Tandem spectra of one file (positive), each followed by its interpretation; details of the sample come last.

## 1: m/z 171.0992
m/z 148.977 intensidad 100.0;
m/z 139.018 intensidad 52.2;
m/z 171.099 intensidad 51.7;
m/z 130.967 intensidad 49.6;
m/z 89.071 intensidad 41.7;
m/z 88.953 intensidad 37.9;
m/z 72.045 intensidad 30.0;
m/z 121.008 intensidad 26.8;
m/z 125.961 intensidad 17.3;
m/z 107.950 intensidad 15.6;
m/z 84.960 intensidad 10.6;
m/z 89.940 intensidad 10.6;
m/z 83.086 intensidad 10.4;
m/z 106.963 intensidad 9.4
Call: No annotation. It comes off at 2.1 min.

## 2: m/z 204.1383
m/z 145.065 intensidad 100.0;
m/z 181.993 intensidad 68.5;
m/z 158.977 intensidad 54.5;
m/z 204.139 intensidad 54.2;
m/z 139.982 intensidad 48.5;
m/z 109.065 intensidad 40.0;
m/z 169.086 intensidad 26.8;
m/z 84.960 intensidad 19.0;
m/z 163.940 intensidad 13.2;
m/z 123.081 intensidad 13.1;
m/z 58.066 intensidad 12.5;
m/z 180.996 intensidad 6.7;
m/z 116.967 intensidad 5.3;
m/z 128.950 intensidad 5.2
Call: Best ion formula, uncertain: C13H18NO+. Much of the strong signal is not assigned to this ion. It comes off at 2.1 min.

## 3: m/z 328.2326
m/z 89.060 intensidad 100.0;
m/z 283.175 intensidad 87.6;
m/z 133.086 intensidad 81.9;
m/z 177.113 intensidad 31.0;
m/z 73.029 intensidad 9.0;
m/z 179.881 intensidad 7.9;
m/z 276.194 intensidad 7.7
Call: Tentatively CCOCCOCCOCCOCCOCCOCCO (C14H30O7, [M+NH4]+). Likely class: Organooxygen compounds. It comes off at 2.0 min.
Annotated peaks: m/z 73.029 C3H5O2+; m/z 89.060 C4H9O2+; m/z 133.086 C6H13O3+; m/z 177.113 C8H17O4+; m/z 283.175 C12H27O7+
Chance of each structure for C14H30O7 [M+NH4]+: CCOCCOCCOCCOCCOCCOCCO, p=62%; none of these, p=38%

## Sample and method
MS platform: Q-Exactive plus
Run type: blank
Title: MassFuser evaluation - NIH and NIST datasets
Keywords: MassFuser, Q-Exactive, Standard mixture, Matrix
